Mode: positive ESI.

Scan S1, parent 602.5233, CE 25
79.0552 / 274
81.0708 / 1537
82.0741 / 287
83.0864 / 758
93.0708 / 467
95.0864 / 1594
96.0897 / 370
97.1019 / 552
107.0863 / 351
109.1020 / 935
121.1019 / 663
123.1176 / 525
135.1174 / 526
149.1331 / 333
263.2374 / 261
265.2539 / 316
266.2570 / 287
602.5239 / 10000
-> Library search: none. No confident formula. Small ions: 149.1331 C11H17+, 135.1174 C10H15+, 123.1176 C9H15+, 121.1019 C9H13+, 109.1020 C8H13+, 107.0863 C8H11+, 97.1019 C7H13+, 95.0864 C7H11+, 93.0708 C7H9+, 83.0864 C6H11+, 81.0708 C6H9+, 79.0552 C6H7+. RT 16.5 min.

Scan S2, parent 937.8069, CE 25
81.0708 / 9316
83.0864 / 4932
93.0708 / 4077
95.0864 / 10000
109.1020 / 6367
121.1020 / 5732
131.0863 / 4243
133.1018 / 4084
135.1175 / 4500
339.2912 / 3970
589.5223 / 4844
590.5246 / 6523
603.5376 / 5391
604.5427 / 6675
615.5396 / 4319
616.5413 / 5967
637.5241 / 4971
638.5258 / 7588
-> Tentative composition C60H106NO6+. RT 16.6 min.

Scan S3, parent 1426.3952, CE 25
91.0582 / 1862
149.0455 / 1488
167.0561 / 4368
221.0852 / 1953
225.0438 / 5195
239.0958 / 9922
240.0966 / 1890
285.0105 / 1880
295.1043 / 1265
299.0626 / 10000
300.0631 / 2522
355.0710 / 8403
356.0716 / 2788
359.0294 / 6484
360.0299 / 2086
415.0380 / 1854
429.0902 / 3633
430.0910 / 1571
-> Likely siloxane background ion. Estimated probability 0.95. RT 16.6 min.

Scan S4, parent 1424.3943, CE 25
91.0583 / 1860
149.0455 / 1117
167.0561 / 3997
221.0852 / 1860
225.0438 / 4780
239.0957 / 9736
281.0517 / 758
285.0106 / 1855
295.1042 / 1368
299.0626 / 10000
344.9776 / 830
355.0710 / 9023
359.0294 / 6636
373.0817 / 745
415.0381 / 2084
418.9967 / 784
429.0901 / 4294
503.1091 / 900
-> Likely siloxane background ion. Estimated probability 0.95. RT 16.6 min.

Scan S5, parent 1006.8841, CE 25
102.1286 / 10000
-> Tentative composition C65H116NO6+. Class: Glycerolipids. Estimated probability 0.76. RT 16.6 min.

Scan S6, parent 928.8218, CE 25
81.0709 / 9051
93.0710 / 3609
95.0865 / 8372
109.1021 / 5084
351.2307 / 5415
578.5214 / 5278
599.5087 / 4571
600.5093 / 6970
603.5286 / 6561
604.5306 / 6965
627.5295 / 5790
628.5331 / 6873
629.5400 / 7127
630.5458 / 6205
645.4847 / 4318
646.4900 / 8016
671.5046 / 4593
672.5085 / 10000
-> Tentative composition C59H108NO6+. The selected precursor is its M+2 isotope peak. Estimated probability 0.61. The spectrum may be mixed. RT 16.6 min.

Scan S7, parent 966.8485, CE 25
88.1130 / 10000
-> Tentative composition C60H113NNaO6+. This ion alone may not settle the call. Estimated probability 0.81. RT 16.6 min.
Assigned peaks: 88.1130 = C5H14N+

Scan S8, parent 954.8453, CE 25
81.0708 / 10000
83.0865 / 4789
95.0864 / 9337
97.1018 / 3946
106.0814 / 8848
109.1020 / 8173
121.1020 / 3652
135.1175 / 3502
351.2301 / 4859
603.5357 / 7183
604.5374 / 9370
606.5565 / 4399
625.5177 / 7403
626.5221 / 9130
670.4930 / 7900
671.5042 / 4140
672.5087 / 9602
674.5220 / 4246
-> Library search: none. No confident formula. Small ions: 135.1175 C10H15+, 121.1020 C9H13+, 109.1020 C8H13+, 97.1018 C7H13+, 95.0864 C7H11+, 83.0865 C6H11+, 81.0708 C6H9+. RT 16.6 min.

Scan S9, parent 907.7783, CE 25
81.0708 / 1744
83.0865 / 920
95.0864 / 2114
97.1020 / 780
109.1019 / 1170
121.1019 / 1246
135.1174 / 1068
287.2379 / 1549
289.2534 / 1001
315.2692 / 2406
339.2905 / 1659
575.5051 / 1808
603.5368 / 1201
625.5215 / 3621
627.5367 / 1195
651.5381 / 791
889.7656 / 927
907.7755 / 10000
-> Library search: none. No confident formula. Small ions: 135.1174 C10H15+, 121.1019 C9H13+, 109.1019 C8H13+, 97.1020 C7H13+, 95.0864 C7H11+, 83.0865 C6H11+, 81.0708 C6H9+. RT 16.6 min.

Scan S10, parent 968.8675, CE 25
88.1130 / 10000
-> Tentative composition C62H114NO6+. A better scan would help confirm this. Estimated probability 0.70. RT 16.6 min.

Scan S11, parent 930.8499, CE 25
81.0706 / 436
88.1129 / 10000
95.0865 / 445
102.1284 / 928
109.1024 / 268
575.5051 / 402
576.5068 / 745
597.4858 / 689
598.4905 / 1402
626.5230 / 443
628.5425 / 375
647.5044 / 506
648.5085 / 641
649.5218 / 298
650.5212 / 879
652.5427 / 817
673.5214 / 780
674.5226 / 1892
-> Ion formula C59H112NO6+; adduct and structure open. A better scan would help confirm this. Estimated probability 0.95. The spectrum may be mixed. RT 16.6 min.
Assigned peaks: 81.0706 = C6H9+; 95.0865 = C7H11+

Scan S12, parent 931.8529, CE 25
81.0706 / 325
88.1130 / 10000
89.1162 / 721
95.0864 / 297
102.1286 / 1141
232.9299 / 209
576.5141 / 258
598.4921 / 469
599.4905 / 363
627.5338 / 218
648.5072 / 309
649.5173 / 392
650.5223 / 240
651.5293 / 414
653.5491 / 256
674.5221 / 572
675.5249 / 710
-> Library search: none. No confident formula. Small ions: 102.1286 C6H16N+, 88.1130 C5H14N+. RT 16.6 min.

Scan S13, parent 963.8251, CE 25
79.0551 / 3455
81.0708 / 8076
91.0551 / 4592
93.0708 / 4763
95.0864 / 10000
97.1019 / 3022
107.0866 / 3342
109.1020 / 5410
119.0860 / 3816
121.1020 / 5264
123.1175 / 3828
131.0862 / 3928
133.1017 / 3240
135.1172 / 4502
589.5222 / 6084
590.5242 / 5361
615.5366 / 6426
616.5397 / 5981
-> Ion formula C62H108NO6+; adduct and structure open. Class: Glycerolipids. The selected precursor is its M+1 isotope peak. Estimated probability 0.96. RT 16.6 min.

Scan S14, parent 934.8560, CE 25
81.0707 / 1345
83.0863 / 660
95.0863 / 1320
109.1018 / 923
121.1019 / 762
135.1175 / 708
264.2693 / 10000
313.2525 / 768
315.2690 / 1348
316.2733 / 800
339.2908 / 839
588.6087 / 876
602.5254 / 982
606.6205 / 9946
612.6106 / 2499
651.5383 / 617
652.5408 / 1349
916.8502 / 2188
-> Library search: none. No confident formula. Losses from the precursor: H2O to 916.8502. Small ions: 135.1175 C10H15+, 121.1019 C9H13+, 109.1018 C8H13+, 95.0863 C7H11+, 83.0863 C6H11+, 81.0707 C6H9+. RT 16.7 min.

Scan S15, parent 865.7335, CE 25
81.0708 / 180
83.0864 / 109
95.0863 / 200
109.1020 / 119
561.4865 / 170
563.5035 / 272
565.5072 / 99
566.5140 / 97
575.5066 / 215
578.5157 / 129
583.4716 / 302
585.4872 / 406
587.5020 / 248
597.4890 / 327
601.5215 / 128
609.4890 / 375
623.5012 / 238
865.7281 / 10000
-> Ion formula C54H98NaO6+; adduct and structure open. Class: Glycerolipids. Estimated probability 0.97. RT 16.7 min.
Assigned peaks: 81.0708 = C6H9+; 83.0864 = C6H11+; 95.0863 = C7H11+; 109.1020 = C8H13+; 563.5035 = C34H68NaO4+; 597.4890 = C37H66NaO4+; 609.4890 = C38H66NaO4+; 865.7281 = C54H98NaO6+ (precursor)

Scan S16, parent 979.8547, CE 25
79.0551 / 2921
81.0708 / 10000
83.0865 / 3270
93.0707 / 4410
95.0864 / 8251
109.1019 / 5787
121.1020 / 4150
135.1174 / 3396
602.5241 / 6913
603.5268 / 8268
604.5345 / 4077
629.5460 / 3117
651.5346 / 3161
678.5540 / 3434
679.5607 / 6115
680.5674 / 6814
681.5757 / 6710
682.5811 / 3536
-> Ion formula C63H112NO6+; adduct and structure open. Class: Glycerolipids. The selected precursor is its M+1 isotope peak. Estimated probability 0.98. RT 16.7 min.

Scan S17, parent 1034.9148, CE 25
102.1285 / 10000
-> Tentative composition C67H120NO6+. Estimated probability 0.80. RT 16.7 min.

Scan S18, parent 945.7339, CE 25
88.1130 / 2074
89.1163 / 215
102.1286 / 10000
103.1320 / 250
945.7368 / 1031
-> Tentative composition C59H102KO6+. This ion alone may not settle the call. Some main peaks are unassigned, so the spectrum may be mixed. The spectrum may be mixed. RT 16.7 min.

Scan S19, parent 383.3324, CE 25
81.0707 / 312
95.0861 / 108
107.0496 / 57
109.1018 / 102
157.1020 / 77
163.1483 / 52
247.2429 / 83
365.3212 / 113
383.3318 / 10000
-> Tentatively 3,5-cholestadien-7-one, CC(C)CCCC(C)C1CCC2C3C(=O)C=C4C=CCCC4(C)C3CCC12C (C27H42O, [M+H]+). Class: Steroids and steroid derivatives. Estimated probability 0.51. RT 16.7 min.
Chance of each structure: 3,5-cholestadien-7-one, CC(C)CCCC(C)C1CCC2C3C(=O)C=C4C=CCCC4(C)C3CCC12C as [M+H]+, p=51%; CC(C)CCCC(C)C1CCC2C3=CC=C4CC(=O)CCC4(C)C3CCC21C as [M+H]+, p=13%; 7-Oxocholesterol, CC(C)CCCC(C)C1CCC2C3C(=O)C=C4CC(O)CCC4(C)C3CCC12C as [M+H-H2O]+, p=4%; CC(C)CCCC(C)C1CCC2C3C(C=O)=C4C=CCCC4(C)C3CCC12C as [M+H]+, p=4%; none of these, p=28%
Assigned peaks: 81.0707 = C6H9+; 95.0861 = C7H11+; 107.0496 = C7H7O+; 109.1018 = C8H13+; 157.1020 = C12H13+; 247.2429 = C18H31+; 383.3318 = C27H43O+ (precursor)

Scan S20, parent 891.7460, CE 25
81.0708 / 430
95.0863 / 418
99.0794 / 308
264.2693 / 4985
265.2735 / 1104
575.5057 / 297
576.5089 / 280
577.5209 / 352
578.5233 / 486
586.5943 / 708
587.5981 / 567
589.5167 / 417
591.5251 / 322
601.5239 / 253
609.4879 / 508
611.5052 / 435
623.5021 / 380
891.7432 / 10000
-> Ion formula C56H100NaO6+; adduct and structure open. A better scan would help confirm this. RT 16.7 min.

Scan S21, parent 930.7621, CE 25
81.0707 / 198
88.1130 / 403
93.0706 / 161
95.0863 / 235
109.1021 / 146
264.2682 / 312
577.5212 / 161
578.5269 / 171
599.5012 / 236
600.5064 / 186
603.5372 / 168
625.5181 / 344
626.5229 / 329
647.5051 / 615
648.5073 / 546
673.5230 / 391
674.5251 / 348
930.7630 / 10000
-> Tentative composition C59H102NaO6+. RT 16.7 min.

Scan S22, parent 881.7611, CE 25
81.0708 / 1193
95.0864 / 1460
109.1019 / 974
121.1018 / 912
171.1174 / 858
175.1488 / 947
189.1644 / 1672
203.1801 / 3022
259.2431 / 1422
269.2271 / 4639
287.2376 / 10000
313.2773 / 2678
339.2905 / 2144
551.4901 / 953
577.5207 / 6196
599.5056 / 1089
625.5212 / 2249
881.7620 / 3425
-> Ion formula C57H101O6+; adduct and structure open. RT 16.7 min.

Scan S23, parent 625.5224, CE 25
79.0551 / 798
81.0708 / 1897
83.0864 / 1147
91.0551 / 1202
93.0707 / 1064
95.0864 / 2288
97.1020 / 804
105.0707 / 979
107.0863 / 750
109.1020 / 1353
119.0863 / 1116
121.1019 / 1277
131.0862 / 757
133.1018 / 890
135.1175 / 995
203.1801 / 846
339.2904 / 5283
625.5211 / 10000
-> Ion formula C41H69O4+; adduct and structure open. Estimated probability 0.98. RT 16.7 min.
Assigned peaks: 79.0551 = C6H7+; 81.0708 = C6H9+; 83.0864 = C6H11+; 91.0551 = C7H7+; 93.0707 = C7H9+; 95.0864 = C7H11+; 97.1020 = C7H13+; 105.0707 = C8H9+; 107.0863 = C8H11+; 109.1020 = C8H13+; 119.0863 = C9H11+; 121.1019 = C9H13+; 131.0862 = C10H11+; 133.1018 = C10H13+; 135.1175 = C10H15+; 203.1801 = C15H23+; 625.5211 = C41H69O4+ (precursor)

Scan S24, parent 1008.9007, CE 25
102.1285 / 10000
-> Ion formula C65H118NO6+; adduct and structure open. Class: Glycerolipids. Estimated probability 0.95. RT 16.7 min.

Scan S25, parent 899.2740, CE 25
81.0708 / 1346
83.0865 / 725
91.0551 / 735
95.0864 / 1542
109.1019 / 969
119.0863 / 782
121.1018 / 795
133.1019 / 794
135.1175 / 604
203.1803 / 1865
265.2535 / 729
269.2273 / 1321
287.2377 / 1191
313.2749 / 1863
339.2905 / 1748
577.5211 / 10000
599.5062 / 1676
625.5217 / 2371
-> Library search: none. No confident formula. Small ions: 135.1175 C10H15+, 133.1019 C10H13+, 121.1018 C9H13+, 119.0863 C9H11+, 109.1019 C8H13+, 95.0864 C7H11+, 91.0551 C7H7+, 83.0865 C6H11+, 81.0708 C6H9+. The spectrum may be mixed. RT 16.7 min.

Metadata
Acquired on: Thermo Q Exactive Plus Orbitrap
Study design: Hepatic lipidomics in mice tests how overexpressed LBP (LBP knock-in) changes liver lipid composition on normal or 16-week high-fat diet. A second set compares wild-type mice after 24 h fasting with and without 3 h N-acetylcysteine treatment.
Sample metadata: method: positive mode, reversed phase C18; run type: pooled QC; chromatography: Reversed phase; ACQUITY UPLC CSH C18 (100 x 2.1mm,1.7um); material: Liver
Data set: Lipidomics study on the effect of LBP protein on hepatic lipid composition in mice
